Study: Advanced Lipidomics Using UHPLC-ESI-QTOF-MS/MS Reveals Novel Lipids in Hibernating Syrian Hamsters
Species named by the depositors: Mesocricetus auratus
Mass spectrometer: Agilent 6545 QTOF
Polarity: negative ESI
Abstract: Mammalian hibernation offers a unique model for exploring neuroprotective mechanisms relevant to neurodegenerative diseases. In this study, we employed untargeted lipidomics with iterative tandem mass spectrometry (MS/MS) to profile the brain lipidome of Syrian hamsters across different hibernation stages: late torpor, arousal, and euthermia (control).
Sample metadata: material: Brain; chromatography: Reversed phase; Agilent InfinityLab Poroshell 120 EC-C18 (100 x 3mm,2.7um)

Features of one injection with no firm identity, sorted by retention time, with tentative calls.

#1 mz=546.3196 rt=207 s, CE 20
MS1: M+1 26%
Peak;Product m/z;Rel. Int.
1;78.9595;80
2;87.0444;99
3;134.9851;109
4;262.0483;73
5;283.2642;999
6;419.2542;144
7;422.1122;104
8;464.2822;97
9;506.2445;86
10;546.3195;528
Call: Ion formula probably C27H49NO8P-. (p = 0.63).
Annotated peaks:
78.9595 O3P-
87.0444 C4H7O2-
134.9851 C3H4O4P-
262.0483 C9H13NO6P-
283.2642 C18H35O2-
419.2542 C21H40O6P- loss of C6H9NO2
546.3195 C27H49NO8P- precursor
Structure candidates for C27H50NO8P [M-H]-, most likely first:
0.14 CCCCCC=CCC=CCCCCCCCC(=O)NCCOP(=O)(O)OCC(O)COC(=O)CCC
0.04 CCCCCC=CCC=CCCCCCCCCCC(=O)NCCOP(=O)(O)OCC(O)COC(C)=O
0.82 something else

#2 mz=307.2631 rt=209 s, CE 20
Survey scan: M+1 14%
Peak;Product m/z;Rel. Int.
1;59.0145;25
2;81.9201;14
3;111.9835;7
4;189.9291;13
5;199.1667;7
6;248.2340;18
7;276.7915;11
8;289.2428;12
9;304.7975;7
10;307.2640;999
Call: Ion formula probably C20H35O2-. A better scan would help confirm this.

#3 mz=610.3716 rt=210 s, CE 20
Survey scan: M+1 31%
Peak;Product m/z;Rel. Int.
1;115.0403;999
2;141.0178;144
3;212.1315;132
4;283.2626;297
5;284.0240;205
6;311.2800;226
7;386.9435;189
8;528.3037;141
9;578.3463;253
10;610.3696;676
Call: Ion formula probably C29H57NO10P-. (p = 0.76).
Annotated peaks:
115.0403 C5H7O3-
283.2626 C18H35O2-
578.3463 C28H53NO9P- loss of CH4O
610.3696 C29H57NO10P- precursor

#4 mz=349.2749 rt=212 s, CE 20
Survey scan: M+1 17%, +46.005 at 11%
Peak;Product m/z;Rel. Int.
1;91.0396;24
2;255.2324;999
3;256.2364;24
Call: Ion formula probably C22H37O3-. (p = 0.83).
Annotated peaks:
255.2324 C16H31O2- loss of C6H6O

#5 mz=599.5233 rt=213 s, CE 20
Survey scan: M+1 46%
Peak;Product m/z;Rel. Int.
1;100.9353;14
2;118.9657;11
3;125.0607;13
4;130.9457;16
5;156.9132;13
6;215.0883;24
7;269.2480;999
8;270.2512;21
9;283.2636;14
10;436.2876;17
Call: Ion formula probably C36H71O6-. (p = 0.87).
Annotated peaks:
269.2480 C17H33O2-

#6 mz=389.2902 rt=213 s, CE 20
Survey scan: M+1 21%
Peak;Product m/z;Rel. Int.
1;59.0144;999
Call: Ion formula probably C21H41O6-. A better scan would help confirm this. (p = 0.86).
Annotated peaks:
59.0144 C2H3O2-

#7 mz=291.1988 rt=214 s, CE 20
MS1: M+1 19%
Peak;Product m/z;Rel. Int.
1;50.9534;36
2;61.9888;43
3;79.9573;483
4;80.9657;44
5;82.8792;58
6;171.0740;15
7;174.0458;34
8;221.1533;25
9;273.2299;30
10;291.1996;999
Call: Candidate ion formulas, none certain: C15H31O3S- (score 0.09, explains 37%). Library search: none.

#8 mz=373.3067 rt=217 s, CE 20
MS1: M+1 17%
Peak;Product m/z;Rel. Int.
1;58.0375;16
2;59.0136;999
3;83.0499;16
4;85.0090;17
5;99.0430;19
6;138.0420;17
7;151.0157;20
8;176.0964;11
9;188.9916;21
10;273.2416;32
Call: Ion formula probably C20H41N2O4-. (p = 0.52).
Annotated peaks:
59.0136 C2H3O2-

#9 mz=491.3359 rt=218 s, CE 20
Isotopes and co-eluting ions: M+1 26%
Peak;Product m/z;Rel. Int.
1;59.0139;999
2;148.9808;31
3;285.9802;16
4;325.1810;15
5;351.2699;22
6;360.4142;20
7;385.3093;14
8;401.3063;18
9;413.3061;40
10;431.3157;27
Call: Ion formula probably C29H47O6-. (p = 0.86).
Annotated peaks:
59.0139 C2H3O2-

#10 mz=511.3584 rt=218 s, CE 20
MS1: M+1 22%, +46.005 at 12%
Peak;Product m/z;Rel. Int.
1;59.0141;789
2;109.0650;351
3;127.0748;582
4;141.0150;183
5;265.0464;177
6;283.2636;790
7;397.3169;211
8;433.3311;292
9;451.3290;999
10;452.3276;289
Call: Fragments with one fitting formula: 59.0141 C2H3O2-. No formula scored well. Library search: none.

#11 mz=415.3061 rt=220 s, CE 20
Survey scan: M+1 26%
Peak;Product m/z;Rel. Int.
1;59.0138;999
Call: Ion formula probably C23H43O6-. A better scan would help confirm this. (p = 0.85).
Annotated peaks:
59.0138 C2H3O2-

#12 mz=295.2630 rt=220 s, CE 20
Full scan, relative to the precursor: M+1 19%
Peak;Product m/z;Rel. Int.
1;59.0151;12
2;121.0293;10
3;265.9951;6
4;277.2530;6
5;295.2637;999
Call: Composition C19H35O2-; not identified further.

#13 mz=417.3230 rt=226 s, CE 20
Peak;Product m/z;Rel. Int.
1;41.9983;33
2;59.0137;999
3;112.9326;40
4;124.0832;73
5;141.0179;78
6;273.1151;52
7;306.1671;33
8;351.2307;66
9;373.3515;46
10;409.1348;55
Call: Fragments with one fitting formula: 59.0137 C2H3O2-. Candidate ion formulas, none certain: C23H45O6- (score 0.13, explains 26%). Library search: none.

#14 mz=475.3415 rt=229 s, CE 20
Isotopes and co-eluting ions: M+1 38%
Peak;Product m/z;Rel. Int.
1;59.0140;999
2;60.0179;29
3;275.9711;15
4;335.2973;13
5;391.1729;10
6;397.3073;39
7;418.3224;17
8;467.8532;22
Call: Ion formula probably C29H47O5-. (p = 0.85).
Annotated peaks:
59.0140 C2H3O2-

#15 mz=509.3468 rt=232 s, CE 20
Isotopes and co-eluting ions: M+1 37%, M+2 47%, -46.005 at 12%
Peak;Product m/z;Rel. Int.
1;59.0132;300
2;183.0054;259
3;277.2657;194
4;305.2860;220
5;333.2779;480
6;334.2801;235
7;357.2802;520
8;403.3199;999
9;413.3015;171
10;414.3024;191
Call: Ion formula probably C29H49O7-. (p = 0.64).
Annotated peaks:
59.0132 C2H3O2-
333.2779 C22H37O2- loss of C7H12O5
357.2802 C24H37O2- loss of C5H12O5
403.3199 C26H43O3- loss of C3H6O4

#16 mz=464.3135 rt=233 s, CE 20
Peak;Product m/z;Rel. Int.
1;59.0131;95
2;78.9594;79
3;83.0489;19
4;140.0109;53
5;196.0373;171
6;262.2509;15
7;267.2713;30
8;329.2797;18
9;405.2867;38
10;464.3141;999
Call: Probably LPE O-18:1, C23H48NO6P, as [M-H]-. (p = 0.75).
Annotated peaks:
59.0131 C2H3O2-
78.9594 O3P-
140.0109 C2H7NO4P-
196.0373 C5H11NO5P-
464.3141 C23H47NO6P- precursor

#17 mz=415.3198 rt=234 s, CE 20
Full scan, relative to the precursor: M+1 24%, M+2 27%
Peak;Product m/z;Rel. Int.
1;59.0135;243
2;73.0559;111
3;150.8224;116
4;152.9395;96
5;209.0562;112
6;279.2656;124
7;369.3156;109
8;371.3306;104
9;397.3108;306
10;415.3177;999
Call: Precursor loses CO2 to 371.3306, CH2O2 to 369.3156. Fragments with one fitting formula: 59.0135 C2H3O2-. No formula scored well. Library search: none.

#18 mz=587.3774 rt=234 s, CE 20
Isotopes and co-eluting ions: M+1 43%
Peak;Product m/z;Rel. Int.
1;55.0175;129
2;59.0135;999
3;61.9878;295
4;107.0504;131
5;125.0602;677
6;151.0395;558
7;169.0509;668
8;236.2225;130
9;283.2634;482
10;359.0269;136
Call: Fragments with one fitting formula: 107.0504 C7H7O-, 59.0135 C2H3O2-. No formula scored well. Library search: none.

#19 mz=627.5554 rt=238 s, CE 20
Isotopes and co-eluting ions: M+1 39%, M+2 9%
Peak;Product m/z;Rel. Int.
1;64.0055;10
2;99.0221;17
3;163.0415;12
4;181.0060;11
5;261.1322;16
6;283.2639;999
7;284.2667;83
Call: Ion formula probably C38H75O6-.
Annotated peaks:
283.2639 C18H35O2-

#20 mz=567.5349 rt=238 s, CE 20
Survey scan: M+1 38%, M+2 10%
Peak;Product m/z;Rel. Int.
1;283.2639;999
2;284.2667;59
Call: Composition C36H71O4-; not identified further. (p = 1.00).
Annotated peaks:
283.2639 C18H35O2-

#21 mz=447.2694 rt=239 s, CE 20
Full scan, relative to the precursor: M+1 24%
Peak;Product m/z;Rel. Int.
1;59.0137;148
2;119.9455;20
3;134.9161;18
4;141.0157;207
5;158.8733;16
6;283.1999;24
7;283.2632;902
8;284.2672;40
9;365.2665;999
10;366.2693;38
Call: Fragments with one fitting formula: 59.0137 C2H3O2-. Candidate ion formulas, none certain: C21H39N2O8- (score 0.45, explains 65%). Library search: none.

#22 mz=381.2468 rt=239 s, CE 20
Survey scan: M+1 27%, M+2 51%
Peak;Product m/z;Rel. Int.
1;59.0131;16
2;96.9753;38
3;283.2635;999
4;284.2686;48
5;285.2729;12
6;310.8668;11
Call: Candidate ion formulas, none certain: C22H37O3S- (score 0.28, explains 75%); C18H37O8- (score 0.25, explains 7%). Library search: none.

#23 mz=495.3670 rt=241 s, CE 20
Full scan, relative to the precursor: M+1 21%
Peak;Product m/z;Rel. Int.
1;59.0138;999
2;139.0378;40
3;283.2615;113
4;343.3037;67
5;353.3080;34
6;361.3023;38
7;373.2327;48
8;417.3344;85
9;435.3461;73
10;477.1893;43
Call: Ion formula probably C29H51O6-. (p = 0.60).
Annotated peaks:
59.0138 C2H3O2-
435.3461 C27H47O4- loss of C2H4O2

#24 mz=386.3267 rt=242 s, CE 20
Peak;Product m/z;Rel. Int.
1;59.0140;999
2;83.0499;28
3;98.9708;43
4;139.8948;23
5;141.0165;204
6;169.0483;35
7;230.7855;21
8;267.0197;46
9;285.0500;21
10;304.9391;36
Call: Ion formula probably C22H44NO4-. (p = 0.83).
Annotated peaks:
59.0140 C2H3O2-

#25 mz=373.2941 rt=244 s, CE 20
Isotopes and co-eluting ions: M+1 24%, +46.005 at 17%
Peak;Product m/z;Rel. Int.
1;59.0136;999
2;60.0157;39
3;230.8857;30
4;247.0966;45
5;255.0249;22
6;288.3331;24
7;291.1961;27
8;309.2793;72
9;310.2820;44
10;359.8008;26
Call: Candidate ion formulas, none certain: C21H41O5- (score 0.53, explains 35%). The first would be C21H42O5 as [M-H]-. Under C21H41O5-: fragments: 309.2793 C20H37O2-, 59.0136 C2H3O2-. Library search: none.

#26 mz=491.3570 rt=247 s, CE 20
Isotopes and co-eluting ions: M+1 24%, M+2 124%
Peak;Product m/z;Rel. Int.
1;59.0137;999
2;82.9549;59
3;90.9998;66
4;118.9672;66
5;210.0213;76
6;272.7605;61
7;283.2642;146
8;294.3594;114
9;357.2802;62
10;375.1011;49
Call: Ion formula probably C26H51O8-. (p = 0.50).
Annotated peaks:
59.0137 C2H3O2-
283.2642 C18H35O2-
357.2802 C24H37O2- loss of C2H14O6

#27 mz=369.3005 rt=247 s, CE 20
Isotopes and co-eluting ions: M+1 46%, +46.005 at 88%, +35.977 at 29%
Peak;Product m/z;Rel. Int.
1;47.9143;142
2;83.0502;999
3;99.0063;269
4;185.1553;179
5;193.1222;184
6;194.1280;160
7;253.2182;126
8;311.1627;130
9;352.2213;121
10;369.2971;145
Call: Composition C22H41O4-; not identified further.

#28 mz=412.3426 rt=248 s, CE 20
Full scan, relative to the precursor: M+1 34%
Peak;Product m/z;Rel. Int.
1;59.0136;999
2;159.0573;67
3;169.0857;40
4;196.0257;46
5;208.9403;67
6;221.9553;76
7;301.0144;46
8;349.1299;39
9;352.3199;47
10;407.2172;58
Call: Ion formula probably C24H46NO4-. (p = 0.73).
Annotated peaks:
59.0136 C2H3O2-
352.3199 C22H42NO2- loss of C2H4O2

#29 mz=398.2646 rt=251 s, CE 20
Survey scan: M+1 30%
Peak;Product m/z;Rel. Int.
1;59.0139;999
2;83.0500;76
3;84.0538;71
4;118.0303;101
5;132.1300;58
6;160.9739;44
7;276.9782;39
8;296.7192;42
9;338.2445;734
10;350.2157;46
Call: Ion formula probably C20H36N3O5-. (p = 0.89).
Annotated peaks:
59.0139 C2H3O2-
83.0500 C5H7O-
118.0303 C7H4NO-
338.2445 C18H32N3O3- loss of C2H4O2

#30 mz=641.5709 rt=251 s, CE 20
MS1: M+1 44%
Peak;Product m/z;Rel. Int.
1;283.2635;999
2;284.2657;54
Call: Ion formula probably C39H77O6-.
Annotated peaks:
283.2635 C18H35O2-

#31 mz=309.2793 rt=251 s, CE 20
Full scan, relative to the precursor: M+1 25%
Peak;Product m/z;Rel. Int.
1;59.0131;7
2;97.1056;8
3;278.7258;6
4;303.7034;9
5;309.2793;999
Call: C20H37O2-; most likely C20H38O2 as [M-H]-. No structure assigned.

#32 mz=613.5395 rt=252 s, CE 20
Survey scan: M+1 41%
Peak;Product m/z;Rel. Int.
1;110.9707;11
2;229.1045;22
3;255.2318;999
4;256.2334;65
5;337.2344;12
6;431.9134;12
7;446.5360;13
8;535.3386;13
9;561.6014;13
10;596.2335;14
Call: Candidate ion formulas, none certain: C37H73O6- (score 0.90, explains 46%). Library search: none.

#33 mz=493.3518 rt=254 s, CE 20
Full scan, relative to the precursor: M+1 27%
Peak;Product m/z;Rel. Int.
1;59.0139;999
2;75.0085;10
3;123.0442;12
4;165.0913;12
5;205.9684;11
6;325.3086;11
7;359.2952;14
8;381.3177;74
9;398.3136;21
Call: Ion formula probably C29H49O6-. (p = 0.71).
Annotated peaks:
59.0139 C2H3O2-

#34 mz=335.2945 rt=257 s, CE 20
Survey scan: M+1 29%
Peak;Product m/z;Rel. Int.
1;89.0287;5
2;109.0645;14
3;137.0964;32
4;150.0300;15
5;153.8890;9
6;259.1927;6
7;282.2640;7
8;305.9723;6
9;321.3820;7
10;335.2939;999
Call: Ion formula probably C22H39O2-.
